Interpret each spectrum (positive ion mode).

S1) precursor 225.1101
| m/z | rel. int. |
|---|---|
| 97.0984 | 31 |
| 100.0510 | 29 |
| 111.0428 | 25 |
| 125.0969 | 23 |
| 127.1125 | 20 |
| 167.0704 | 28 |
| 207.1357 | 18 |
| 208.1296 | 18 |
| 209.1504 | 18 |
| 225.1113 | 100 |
Ion formula probably C12H17O4+. The call may need more than this one scan. RT 155 s.

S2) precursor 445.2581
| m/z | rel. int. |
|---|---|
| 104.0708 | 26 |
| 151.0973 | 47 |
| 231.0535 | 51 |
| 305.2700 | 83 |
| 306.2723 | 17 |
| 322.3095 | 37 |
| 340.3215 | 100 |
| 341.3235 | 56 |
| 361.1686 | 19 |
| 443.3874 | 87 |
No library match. No formula scored well. Small ions: 104.0708 C4H10NO2+. RT 311 s.

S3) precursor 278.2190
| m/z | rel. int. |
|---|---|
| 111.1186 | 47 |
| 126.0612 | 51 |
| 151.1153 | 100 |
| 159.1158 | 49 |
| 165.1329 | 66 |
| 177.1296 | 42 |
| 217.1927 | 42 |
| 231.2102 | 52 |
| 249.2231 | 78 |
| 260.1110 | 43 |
Ion formula probably C18H29O2+. What was isolated is the M+1 isotope of that ion. RT 370 s.

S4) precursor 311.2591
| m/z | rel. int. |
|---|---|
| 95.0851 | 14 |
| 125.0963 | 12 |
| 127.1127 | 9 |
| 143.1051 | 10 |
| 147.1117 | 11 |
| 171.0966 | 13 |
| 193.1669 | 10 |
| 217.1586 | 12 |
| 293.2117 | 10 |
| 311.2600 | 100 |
Ion formula probably C19H35O3+. The call may need more than this one scan. RT 578 s.

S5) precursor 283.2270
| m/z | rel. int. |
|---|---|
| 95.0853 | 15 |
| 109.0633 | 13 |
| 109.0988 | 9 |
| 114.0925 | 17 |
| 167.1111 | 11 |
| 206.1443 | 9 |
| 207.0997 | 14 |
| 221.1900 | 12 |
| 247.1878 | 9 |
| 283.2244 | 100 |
Ion formula probably C17H31O3+. The call may need more than this one scan. RT 580 s.

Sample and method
Organism or sample type: Homo sapiens
Acquired on: maXis
Preparation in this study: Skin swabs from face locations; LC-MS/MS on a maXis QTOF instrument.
Material: facial skin swab
Treatment: Colgate facial cleanser
Time: day 14, 24 hours after use
Study: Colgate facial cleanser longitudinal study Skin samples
